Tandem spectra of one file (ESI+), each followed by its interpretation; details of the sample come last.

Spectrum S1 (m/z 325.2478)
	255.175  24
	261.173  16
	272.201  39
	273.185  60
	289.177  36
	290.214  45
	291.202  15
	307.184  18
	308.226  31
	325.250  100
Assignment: Tentative composition C18H33N2O3+. This spectrum alone may not be enough to confirm it. Retention time: 938 s.
Peaks:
272.201: C18H26NO+ (2 H2O + NH3 lost)
290.214: C18H28NO2+ (H2O + NH3 lost)
308.226: C18H30NO3+ (NH3 lost)
325.250: C18H33N2O3+ precursor

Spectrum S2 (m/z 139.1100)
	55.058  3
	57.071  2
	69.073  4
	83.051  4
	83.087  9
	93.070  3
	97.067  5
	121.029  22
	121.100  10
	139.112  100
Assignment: C9H15O+; most likely C9H14O as [M+H]+. No structure assigned. Retention time: 939 s.

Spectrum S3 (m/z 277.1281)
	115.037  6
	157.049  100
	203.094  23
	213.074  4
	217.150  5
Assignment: [M+H]+ of C12H20O7, probably Triethyl citrate, CCOC(=O)CC(O)(CC(=O)OCC)C(=O)OCC. Retention time: 942 s.
Peaks:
157.049: C7H9O4+
203.094: C9H15O5+ (C3H6O2 lost)
213.074: C10H13O5+ (C2H8O2 lost)
Candidates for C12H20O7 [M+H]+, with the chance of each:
0.73 Triethyl citrate, CCOC(=O)CC(O)(CC(=O)OCC)C(=O)OCC
0.05 diethyl 3-hydroxy-3-(2-methoxyacetyl)pentanedioate, CCOC(=O)CC(O)(CC(=O)OCC)C(=O)COC
0.22 none of these

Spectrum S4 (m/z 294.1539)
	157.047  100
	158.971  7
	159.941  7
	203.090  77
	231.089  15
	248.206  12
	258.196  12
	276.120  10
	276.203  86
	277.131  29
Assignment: The ion is C12H24NO7+. Some main peaks are unassigned, so the spectrum may be mixed. Retention time: 942 s.

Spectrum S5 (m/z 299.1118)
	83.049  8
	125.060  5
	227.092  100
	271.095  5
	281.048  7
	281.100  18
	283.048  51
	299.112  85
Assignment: Tentatively pentaerythritol triacetate, C=CC(=O)OCC(CO)(COC(=O)C=C)COC(=O)C=C (C14H18O7, [M+H]+). Retention time: 943 s.
Peaks:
83.049: C5H7O+
125.060: C7H9O2+
227.092: C11H15O5+ (C3H4O2 lost)
281.100: C14H17O6+ (H2O lost)
299.112: C14H19O7+ precursor
Candidates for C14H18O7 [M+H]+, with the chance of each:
0.54 pentaerythritol triacetate, C=CC(=O)OCC(CO)(COC(=O)C=C)COC(=O)C=C
0.07 C=CC(=O)OCC(CCO)(COC(=O)C=C)OC(=O)C=C
0.07 C=CC(=O)OCC(CO)C(COC(=O)C=C)OC(=O)C=C
0.05 [5-hydroxy-2,3-di(prop-2-enoyloxy)pentyl] prop-2-enoate, C=CC(=O)OCC(OC(=O)C=C)C(CCO)OC(=O)C=C
0.27 none of these

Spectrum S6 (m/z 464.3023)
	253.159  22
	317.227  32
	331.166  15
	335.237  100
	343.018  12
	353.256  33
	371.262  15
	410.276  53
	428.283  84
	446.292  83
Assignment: Tentatively 7-oxo-glycodeoxycholate, CC(CCC(=O)NCC(=O)O)C1CCC2C3C(=O)CC4CC(O)CCC4(C)C3CC(O)C12C (C26H41NO6, [M+H]+). Likely class: Steroids and steroid derivatives. Retention time: 944 s.
Peaks:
253.159: C18H21O+
317.227: C24H29+
335.237: C24H31O+
371.262: C24H35O3+ (C2H7NO3 lost)
428.283: C26H38NO4+ (2 H2O lost)
446.292: C26H40NO5+ (H2O lost)
Candidates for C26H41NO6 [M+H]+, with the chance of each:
0.55 7-oxo-glycodeoxycholate, CC(CCC(=O)NCC(=O)O)C1CCC2C3C(=O)CC4CC(O)CCC4(C)C3CC(O)C12C
0.45 none of these

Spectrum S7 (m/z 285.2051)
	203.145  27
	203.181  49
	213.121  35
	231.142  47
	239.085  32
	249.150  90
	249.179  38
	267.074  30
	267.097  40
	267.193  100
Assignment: Tentative composition C16H29O4+. Some main peaks are unassigned, so the spectrum may be mixed. Retention time: 947 s.

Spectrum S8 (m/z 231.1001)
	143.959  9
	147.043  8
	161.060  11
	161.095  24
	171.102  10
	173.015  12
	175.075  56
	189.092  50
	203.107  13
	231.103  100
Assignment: Tentative composition C14H15O3+. Retention time: 953 s.
Peaks:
147.043: C9H7O2+ (C5H8O lost)
161.060: C10H9O2+ (C4H6O lost)
161.095: C11H13O+ (C3H2O2 lost)
175.075: C11H11O2+ (C3H4O lost)
189.092: C12H13O2+ (C2H2O lost)
203.107: C13H15O2+ (CO lost)
231.103: C14H15O3+ precursor

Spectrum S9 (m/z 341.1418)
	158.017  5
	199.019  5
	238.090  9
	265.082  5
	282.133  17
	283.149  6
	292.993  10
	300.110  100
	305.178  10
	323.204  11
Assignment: Tentative composition C20H21O5+. This scan alone may not settle the call. Some main peaks are unassigned, so the spectrum may be mixed. Retention time: 958 s.

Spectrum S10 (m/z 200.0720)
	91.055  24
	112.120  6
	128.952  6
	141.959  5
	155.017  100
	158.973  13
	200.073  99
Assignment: Reads as iron adduct ion (FeC8H18NO+). Retention time: 960 s.

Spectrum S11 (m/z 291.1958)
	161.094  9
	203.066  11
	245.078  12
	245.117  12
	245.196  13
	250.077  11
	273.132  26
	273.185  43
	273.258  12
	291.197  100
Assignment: Tentative composition C18H27O3+. Retention time: 964 s.

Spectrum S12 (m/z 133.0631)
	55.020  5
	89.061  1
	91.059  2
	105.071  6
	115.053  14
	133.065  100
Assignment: Tentative composition C9H9O+. Retention time: 965 s.
Peaks:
105.071: C8H9+ (CO lost)
115.053: C9H7+ (H2O lost)
133.065: C9H9O+ precursor
Candidates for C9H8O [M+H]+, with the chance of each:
0.36 cinnamaldehyde, O=CC=Cc1ccccc1
0.64 none of these

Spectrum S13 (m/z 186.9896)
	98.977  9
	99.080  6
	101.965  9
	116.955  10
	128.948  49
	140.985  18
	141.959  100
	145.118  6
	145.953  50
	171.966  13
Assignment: Reads as inorganic or metal-containing ion. Retention time: 965 s.

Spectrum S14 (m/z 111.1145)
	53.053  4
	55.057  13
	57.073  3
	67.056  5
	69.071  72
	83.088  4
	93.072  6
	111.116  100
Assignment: Tentative composition C8H15+. Retention time: 967 s.
Peaks:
67.056: C5H7+ (C3H8 lost)
69.071: C5H9+ (C3H6 lost)
111.116: C8H15+ precursor

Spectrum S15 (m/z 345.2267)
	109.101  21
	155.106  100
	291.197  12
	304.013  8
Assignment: Tentative composition C18H33O6+. Retention time: 969 s.
Peaks:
109.101: C8H13+
155.106: C9H15O2+
291.197: C18H27O3+ (3 H2O lost)

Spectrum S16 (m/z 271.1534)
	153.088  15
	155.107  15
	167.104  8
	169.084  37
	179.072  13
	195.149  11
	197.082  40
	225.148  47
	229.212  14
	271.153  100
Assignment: Tentative composition C14H23O5+. Retention time: 973 s.
Peaks:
155.107: C9H15O2+
169.084: C9H13O3+
197.082: C10H13O4+ (C4H10O lost)
225.148: C13H21O3+ (CH2O2 lost)
271.153: C14H23O5+ precursor

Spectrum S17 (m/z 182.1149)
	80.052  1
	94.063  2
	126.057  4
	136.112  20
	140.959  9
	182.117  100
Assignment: C10H16NO2+; most likely C10H15NO2 as [M+H]+. No structure assigned. Retention time: 977 s.
Peaks:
126.057: C6H8NO2+ (C4H8 lost)
136.112: C9H14N+ (CH2O2 lost)
182.117: C10H16NO2+ precursor

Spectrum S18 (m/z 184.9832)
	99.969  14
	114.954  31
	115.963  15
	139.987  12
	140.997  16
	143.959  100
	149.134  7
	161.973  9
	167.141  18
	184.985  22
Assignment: Reads as inorganic or metal-containing ion. Retention time: 978 s.

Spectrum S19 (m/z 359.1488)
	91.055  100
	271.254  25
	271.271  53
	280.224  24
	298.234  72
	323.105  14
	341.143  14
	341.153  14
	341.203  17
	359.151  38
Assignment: Tentative composition C20H23O6+. Retention time: 979 s.

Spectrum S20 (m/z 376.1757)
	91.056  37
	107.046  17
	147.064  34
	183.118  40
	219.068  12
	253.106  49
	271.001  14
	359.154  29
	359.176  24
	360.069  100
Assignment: Tentative composition C20H26NO6+. This spectrum alone may not be enough to confirm it. Retention time: 979 s.

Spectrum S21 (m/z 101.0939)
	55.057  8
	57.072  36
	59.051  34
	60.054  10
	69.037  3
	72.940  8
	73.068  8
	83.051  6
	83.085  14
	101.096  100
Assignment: Tentative composition C6H13O+. Retention time: 980 s.

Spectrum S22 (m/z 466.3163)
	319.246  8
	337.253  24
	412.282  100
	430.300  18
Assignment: [M+H]+ of C26H43NO6, probably glycocholic acid, CC(CCC(=O)NCC(=O)O)C1CCC2C3C(O)CC4CC(O)CCC4(C)C3CC(O)C12C. Retention time: 981 s.
Peaks:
337.253: C24H33O+
430.300: C26H40NO4+ (2 H2O lost)
Candidates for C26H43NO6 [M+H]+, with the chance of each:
0.71 glycocholic acid, CC(CCC(=O)NCC(=O)O)C1CCC2C3C(O)CC4CC(O)CCC4(C)C3CC(O)C12C
0.06 CC(CCC(=O)NCC(=O)O)C1CCC2C3(O)CCC4CC(O)CCC4(C)C3CC(O)C12C
0.23 none of these

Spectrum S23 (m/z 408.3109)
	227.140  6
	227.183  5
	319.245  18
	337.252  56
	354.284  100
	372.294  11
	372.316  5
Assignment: Tentatively CC(CCC(N)=O)C1CCC2C3C(O)CC4CC(O)CCC4(C)C3CC(O)C12C (C24H41NO4, [M+H]+). Retention time: 982 s.
Peaks:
319.245: C24H31+ (H11NO4 lost)
337.252: C24H33O+ (H9NO3 lost)
354.284: C24H36NO+ (3 H2O lost)
372.294: C24H38NO2+ (2 H2O lost)
Candidates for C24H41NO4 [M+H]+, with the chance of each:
0.55 CC(CCC(N)=O)C1CCC2C3C(O)CC4CC(O)CCC4(C)C3CC(O)C12C
0.06 CC(CCC(=O)O)C1CCC2C3C(O)CC4CC(N)CCC4(C)C3CC(O)C12C
0.39 none of these

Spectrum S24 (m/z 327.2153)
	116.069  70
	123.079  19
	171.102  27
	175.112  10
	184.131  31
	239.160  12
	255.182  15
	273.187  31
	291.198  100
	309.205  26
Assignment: Tentative composition C18H31O5+. Retention time: 983 s.
Peaks:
123.079: C8H11O+
171.102: C9H15O3+
175.112: C12H15O+
273.187: C18H25O2+ (3 H2O lost)
291.198: C18H27O3+ (2 H2O lost)
309.205: C18H29O4+ (H2O lost)

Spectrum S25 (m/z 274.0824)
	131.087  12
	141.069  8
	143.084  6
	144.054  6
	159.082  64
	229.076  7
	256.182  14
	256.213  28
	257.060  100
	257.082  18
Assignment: Tentative composition C12H17ClNO4+. Retention time: 985 s.
Peaks:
131.087: C10H11+
141.069: C11H9+
143.084: C11H11+
159.082: C11H11O+
257.060: C12H14ClO4+ (NH3 lost)

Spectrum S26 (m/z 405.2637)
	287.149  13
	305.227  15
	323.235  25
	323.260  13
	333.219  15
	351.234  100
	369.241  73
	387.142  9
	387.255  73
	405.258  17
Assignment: [M+H]+ of C24H36O5; probably 3a-7,12-diketo-cholanic-acid, CC(CCC(=O)O)C1CCC2C3C(=O)CC4CC(O)CCC4(C)C3CC(=O)C12C or a near isomer. Retention time: 985 s.
Peaks:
305.227: C23H29+
323.235: C23H31O+ (CH6O4 lost)
323.260: C20H35O3+ (C4H2O2 lost)
333.219: C24H29O+ (H8O4 lost)
351.234: C24H31O2+ (3 H2O lost)
369.241: C24H33O3+ (2 H2O lost)
387.255: C24H35O4+ (H2O lost)
Candidates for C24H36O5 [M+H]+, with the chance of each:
0.32 3a-7,12-diketo-cholanic-acid, CC(CCC(=O)O)C1CCC2C3C(=O)CC4CC(O)CCC4(C)C3CC(=O)C12C
0.07 3alpha,11-Dihydroxy-12-oxo-5beta-chol-9(11)-en-24-oic Acid, CC(CCC(=O)O)C1CCC2C3CCC4CC(O)CCC4(C)C3=C(O)C(=O)C12C
0.61 none of these

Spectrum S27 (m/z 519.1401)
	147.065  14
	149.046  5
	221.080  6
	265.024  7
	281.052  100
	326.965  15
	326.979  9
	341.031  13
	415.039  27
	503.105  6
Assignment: Reads as siloxane background ion. Retention time: 985 s.

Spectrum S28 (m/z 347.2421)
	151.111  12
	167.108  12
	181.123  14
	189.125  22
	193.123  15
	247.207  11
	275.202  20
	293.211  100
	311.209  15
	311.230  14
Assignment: Tentative composition C18H35O6+. Retention time: 987 s.
Peaks:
151.111: C10H15O+
167.108: C10H15O2+
181.123: C11H17O2+
247.207: C17H27O+
275.202: C18H27O2+ (H8O4 lost)
293.211: C18H29O3+ (3 H2O lost)
Candidates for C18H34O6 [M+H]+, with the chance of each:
0.19 Phloionic acid, O=C(O)CCCCCCCC(O)C(O)CCCCCCCC(=O)O
0.06 CCCCCC(O)C(O)C1OC1C(O)CCCCCCCC(=O)O
0.75 none of these

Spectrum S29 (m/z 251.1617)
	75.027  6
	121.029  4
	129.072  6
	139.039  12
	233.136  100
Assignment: C15H23O3+; most likely C15H22O3 as [M+H]+. No structure assigned. Some main peaks are unassigned, so the spectrum may be mixed. Retention time: 988 s.

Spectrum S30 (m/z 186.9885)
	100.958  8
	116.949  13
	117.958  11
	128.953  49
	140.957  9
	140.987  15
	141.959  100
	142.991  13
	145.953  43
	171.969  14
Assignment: Reads as inorganic or metal-containing ion. Retention time: 989 s.

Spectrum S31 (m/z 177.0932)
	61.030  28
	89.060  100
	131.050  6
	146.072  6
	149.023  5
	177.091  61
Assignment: Tentative composition C11H13O2+. Retention time: 993 s.
Peaks:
61.030: C2H5O2+
131.050: C9H7O+ (C2H6O lost)
177.091: C11H13O2+ precursor
Candidates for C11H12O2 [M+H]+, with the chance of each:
0.08 Ethyl cinnamate, CCOC(=O)C=Cc1ccccc1
0.05 Cinnamyl acetate, CC(=O)OCC=Cc1ccccc1
0.87 none of these

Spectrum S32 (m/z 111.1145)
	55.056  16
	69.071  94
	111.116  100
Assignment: Tentative composition C8H15+. Retention time: 996 s.
Peaks:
55.056: C4H7+ (C4H8 lost)
69.071: C5H9+ (C3H6 lost)
111.116: C8H15+ precursor

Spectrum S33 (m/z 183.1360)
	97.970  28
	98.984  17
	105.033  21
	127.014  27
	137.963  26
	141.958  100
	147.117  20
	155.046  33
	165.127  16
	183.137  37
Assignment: C11H19O2+; most likely C11H18O2 as [M+H]+. No structure assigned. Retention time: 1004 s.

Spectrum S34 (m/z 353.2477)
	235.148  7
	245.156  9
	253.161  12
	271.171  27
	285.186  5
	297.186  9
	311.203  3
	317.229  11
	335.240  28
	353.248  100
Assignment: Tentative composition C24H33O2+. Possibly formed in the source. Retention time: 1007 s.
Peaks:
235.148: C18H19+
245.156: C16H21O2+
253.161: C18H21O+
271.171: C18H23O2+ (C6H10 lost)
285.186: C19H25O2+ (C5H8 lost)
297.186: C20H25O2+ (C4H8 lost)
311.203: C21H27O2+ (C3H6 lost)
317.229: C24H29+ (2 H2O lost)
335.240: C24H31O+ (H2O lost)
353.248: C24H33O2+ precursor

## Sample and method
Organism: Aspergillus sydowii
Instrument: TripleTOF 5600
Preparation in this study: Cell-free supernatant lyophilized, extracted with cold acetone, resuspended in water:acetonitrile 95:5. Phenyl-Hexyl nanoLC, TripleTOF 5600+ ESI positive, data-dependent acquisition.
Method: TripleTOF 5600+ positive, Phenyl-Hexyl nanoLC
Strain: EXF-12860
Material: culture supernatant
Treatment: 5.13 M NaCl
Time: 4 days
Study: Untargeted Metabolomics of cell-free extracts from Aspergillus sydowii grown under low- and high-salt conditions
